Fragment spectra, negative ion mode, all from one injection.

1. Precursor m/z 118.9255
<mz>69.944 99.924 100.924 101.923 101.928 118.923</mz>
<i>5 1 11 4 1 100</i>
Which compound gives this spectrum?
Likely inorganic or metal-containing ion. (p = 0.80) The spectrum may be mixed. Eluted at 1207 s. Collision energy 21.5.

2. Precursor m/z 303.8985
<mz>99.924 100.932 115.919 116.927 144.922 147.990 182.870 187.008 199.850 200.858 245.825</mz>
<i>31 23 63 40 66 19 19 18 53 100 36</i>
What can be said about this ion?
Likely inorganic or metal-containing ion. (p = 0.80). Eluted at 1207 s. Collision energy 21.5.

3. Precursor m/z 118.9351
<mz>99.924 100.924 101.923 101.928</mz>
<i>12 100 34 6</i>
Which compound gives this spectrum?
Likely inorganic or metal-containing ion. (p = 0.80) The spectrum may be mixed. Eluted at 1207 s. Collision energy 21.5.

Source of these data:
Species: Solanum lycopersicum
Acquired on: Thermo Q Exactive Plus Orbitrap
Treatment: control (no waterlogging)
Strain: Moneymaker
Method: C30 reversed phase, negative mode
Extract: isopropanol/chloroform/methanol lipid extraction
Material: roots
Sample: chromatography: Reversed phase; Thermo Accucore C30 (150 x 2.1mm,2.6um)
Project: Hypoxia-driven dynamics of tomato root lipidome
